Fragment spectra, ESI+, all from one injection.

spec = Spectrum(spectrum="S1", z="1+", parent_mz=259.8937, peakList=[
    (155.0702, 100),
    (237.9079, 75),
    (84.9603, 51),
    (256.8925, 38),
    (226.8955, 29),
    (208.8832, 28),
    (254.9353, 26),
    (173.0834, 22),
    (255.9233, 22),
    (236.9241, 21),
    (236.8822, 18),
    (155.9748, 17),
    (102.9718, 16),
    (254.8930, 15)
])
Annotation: Likely inorganic or metal-containing ion. Retention time: 11.1 min.

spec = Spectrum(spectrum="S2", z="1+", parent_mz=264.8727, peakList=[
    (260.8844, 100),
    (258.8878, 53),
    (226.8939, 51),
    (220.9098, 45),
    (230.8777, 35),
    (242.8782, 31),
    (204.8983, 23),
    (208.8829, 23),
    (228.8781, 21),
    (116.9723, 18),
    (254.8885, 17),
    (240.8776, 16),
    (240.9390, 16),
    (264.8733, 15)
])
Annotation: Likely inorganic or metal-containing ion. Retention time: 11.0 min.

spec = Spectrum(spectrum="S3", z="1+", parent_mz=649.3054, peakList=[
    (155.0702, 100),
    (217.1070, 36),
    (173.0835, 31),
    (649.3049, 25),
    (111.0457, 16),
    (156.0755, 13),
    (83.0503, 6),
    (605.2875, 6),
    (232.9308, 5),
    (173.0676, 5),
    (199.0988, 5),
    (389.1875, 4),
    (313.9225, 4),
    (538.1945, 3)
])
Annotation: Best ion formula, uncertain: C30H49O15+. This ion alone may not settle the call. Retention time: 11.2 min.

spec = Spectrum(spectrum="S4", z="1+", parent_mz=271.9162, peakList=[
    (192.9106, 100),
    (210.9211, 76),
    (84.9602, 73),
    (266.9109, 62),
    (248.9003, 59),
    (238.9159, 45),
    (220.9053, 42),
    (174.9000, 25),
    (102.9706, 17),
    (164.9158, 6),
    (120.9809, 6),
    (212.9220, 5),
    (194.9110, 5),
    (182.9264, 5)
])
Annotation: Likely inorganic or metal-containing ion. Retention time: 11.1 min.

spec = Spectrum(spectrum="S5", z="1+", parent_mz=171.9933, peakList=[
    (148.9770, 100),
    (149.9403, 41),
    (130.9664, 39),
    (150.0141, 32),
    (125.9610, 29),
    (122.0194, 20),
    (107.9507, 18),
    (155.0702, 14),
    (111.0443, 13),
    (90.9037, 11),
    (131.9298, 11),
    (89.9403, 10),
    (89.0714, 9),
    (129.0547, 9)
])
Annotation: Likely inorganic or metal-containing ion. Retention time: 11.2 min.

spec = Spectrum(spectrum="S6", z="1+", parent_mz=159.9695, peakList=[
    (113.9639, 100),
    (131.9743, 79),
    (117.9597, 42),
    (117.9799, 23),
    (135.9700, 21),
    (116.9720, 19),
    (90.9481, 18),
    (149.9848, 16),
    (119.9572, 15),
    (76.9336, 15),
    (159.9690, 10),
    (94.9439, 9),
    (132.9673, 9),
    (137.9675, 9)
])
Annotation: Likely inorganic or metal-containing ion. Retention time: 11.0 min.

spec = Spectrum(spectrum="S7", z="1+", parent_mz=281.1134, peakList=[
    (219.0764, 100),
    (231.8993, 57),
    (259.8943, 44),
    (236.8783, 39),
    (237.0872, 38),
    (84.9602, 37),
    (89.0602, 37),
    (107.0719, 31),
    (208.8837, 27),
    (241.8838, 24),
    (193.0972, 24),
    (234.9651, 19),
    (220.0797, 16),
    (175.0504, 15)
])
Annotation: Best ion formula, uncertain: C13H17N2O5+. The call may need more than this one scan. Much of the strong signal is not assigned to this ion. Retention time: 11.1 min.

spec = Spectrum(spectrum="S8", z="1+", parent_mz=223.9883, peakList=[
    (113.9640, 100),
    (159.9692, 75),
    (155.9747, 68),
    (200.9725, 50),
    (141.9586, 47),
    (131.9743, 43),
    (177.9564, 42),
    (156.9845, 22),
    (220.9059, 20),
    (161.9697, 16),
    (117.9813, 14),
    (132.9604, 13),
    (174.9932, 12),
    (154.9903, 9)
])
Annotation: Likely inorganic or metal-containing ion. Retention time: 11.1 min.

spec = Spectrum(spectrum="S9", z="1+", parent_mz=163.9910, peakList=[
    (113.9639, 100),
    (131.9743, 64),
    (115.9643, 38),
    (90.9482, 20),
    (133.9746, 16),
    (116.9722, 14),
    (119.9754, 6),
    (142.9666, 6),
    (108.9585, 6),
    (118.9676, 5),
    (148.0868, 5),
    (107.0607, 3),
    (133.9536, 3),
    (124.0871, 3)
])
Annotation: Likely inorganic or metal-containing ion. Retention time: 11.0 min.

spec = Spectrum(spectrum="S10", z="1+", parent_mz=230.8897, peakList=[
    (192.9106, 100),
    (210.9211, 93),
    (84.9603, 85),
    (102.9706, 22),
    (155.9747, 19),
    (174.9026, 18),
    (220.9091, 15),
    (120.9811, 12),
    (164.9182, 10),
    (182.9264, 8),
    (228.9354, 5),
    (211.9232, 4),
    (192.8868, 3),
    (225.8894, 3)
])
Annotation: Likely inorganic or metal-containing ion. Retention time: 11.2 min.

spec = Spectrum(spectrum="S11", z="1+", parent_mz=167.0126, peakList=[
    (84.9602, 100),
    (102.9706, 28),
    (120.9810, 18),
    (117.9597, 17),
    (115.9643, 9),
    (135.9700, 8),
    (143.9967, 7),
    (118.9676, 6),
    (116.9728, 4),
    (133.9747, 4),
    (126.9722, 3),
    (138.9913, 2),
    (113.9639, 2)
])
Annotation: Likely inorganic or metal-containing ion. Retention time: 11.0 min.

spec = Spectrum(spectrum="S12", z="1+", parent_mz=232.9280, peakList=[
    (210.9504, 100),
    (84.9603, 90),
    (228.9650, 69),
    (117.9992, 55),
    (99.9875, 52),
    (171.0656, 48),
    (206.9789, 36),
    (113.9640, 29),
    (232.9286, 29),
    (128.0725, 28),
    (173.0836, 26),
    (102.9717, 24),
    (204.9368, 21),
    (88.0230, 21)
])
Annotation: Likely inorganic or metal-containing ion. Retention time: 11.1 min.

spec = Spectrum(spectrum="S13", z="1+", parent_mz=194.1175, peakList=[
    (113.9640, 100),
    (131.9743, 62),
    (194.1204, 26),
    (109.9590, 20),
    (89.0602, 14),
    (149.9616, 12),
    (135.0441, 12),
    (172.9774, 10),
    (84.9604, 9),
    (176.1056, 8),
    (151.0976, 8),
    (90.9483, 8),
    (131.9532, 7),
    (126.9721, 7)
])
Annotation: Losses from the precursor: C3H9N to 135.0441. Best ion formula, uncertain: C11H16NO2+. Much of the strong signal is not assigned to this ion. Retention time: 11.1 min.

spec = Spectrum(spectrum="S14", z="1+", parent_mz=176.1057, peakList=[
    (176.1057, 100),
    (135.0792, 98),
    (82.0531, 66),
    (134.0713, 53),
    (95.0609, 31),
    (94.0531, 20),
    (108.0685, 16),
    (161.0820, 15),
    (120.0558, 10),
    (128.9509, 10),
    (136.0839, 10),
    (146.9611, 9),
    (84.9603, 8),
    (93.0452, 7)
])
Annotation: By mass alone: 134.0713 C7H8N3+. Retention time: 11.1 min.

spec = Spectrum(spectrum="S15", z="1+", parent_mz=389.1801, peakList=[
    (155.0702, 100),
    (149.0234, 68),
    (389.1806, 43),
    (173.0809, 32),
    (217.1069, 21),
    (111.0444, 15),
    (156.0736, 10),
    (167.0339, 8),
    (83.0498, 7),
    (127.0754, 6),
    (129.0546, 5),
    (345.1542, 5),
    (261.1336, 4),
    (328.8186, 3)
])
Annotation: Fragments: 173.0809 C8H13O4+, 149.0234 C8H5O3+. [M+H]+ of C18H28O9; best candidate, uncertain: 1,4,7,14,17-pentaoxacyclotricosane-8,13,18,23-tetrone, O=C1CCCCC(=O)OCCOC(=O)CCCCC(=O)OCCOCCO1. Retention time: 11.1 min.
Structure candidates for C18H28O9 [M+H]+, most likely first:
65% 1,4,7,14,17-pentaoxacyclotricosane-8,13,18,23-tetrone, O=C1CCCCC(=O)OCCOC(=O)CCCCC(=O)OCCOCCO1
35% not listed

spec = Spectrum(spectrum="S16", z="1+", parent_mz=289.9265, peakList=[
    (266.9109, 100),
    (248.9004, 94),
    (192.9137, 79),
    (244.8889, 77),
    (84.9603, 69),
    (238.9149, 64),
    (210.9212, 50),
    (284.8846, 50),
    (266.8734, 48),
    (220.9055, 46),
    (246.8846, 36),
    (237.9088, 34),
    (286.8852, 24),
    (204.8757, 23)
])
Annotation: Likely inorganic or metal-containing ion. Retention time: 11.1 min.

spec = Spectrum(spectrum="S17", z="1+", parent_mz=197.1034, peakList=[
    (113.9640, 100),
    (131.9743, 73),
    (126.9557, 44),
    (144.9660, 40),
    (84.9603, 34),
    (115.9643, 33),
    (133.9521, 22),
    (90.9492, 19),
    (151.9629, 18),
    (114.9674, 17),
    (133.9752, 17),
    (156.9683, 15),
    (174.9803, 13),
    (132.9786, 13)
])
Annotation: Best ion formula, uncertain: C8H13N4O2+. This scan alone may not settle the call. Much of the strong signal is not assigned to this ion. Retention time: 11.2 min.

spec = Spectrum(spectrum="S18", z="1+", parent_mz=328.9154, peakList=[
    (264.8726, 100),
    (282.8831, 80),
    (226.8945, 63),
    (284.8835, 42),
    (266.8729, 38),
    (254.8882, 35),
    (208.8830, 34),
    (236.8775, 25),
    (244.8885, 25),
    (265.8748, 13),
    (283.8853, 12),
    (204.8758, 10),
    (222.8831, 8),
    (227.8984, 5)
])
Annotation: Likely inorganic or metal-containing ion. Retention time: 11.0 min.

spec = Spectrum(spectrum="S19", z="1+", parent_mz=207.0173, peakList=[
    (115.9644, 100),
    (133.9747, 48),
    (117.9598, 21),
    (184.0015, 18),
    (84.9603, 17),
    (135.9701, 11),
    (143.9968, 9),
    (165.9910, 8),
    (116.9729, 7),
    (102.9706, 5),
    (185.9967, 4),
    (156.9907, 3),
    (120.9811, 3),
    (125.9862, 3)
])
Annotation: Likely inorganic or metal-containing ion. Retention time: 11.1 min.

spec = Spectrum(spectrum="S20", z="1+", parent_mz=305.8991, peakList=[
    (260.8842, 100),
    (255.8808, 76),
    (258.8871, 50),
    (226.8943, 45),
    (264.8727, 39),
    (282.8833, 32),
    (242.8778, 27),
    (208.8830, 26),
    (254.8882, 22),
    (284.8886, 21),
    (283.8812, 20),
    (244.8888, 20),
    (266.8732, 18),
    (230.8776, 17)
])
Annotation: Likely inorganic or metal-containing ion. Retention time: 11.0 min.

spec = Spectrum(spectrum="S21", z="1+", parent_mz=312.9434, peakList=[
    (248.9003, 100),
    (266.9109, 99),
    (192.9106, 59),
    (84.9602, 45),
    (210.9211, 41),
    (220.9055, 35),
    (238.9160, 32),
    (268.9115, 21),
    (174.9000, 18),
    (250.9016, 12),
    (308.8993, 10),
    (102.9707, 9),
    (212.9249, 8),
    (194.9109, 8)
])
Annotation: Likely inorganic or metal-containing ion. Retention time: 11.1 min.

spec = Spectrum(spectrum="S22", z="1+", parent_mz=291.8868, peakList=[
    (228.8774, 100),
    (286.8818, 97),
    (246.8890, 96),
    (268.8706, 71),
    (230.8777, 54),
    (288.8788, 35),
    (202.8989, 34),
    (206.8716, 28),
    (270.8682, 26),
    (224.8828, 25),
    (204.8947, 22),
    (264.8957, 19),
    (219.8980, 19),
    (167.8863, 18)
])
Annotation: Likely inorganic or metal-containing ion. Retention time: 11.0 min.

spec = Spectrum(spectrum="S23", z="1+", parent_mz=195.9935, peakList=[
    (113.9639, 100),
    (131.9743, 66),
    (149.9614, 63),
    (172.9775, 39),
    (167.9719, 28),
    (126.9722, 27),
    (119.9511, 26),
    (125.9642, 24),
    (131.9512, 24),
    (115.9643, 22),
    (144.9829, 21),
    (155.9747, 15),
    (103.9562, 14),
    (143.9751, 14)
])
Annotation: Likely inorganic or metal-containing ion. Retention time: 11.0 min.

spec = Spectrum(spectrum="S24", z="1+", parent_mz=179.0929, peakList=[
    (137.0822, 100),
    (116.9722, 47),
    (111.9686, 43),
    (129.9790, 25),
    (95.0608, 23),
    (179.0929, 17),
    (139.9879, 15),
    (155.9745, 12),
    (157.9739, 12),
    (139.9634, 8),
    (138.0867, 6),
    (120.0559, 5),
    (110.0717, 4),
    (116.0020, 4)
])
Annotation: Losses from the precursor: C2H2O to 137.0822. Best ion formula, uncertain: C8H11N4O+. This scan alone may not settle the call. Much of the strong signal is not assigned to this ion. Retention time: 11.1 min.

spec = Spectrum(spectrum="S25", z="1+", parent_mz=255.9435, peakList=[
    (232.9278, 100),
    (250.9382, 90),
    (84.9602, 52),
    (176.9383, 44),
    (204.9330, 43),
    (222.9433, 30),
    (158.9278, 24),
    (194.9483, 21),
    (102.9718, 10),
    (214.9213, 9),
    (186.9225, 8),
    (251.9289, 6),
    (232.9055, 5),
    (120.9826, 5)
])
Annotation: Likely inorganic or metal-containing ion. Retention time: 11.1 min.

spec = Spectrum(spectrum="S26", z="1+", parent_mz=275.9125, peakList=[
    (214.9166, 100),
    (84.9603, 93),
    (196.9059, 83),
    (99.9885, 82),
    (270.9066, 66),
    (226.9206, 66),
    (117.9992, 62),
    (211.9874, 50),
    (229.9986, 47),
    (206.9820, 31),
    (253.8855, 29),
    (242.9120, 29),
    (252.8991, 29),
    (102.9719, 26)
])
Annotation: Likely inorganic or metal-containing ion. Retention time: 11.1 min.

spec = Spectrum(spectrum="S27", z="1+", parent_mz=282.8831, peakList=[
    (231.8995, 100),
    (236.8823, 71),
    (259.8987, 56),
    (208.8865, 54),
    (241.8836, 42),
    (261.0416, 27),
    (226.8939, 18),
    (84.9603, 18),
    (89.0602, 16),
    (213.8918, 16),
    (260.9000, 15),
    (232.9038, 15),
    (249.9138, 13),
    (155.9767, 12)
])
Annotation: Likely inorganic or metal-containing ion. Retention time: 11.2 min.

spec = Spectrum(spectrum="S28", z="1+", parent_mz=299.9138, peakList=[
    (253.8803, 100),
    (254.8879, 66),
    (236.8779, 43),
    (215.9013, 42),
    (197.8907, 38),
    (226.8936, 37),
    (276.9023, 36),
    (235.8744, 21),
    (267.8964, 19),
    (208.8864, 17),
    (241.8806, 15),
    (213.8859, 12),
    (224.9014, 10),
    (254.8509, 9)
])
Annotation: Likely inorganic or metal-containing ion. Retention time: 11.2 min.

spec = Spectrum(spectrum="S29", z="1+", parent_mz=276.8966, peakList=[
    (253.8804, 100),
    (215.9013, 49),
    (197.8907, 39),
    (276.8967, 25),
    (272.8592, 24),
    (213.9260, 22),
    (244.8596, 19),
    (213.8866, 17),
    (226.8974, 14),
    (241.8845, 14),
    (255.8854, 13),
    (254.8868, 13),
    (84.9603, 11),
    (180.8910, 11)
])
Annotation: Likely inorganic or metal-containing ion. Retention time: 11.2 min.

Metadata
Source: Homo sapiens
Acquired on: Q Exactive
Study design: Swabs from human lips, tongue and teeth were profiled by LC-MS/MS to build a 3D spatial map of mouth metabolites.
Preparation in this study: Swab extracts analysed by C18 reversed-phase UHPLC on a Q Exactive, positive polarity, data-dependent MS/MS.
Method: C18 RP-UHPLC, Q Exactive, positive mode
Material: mouth swab
Project: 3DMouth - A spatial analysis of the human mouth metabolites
Keywords: Human, Swab, Mouth, Teeth
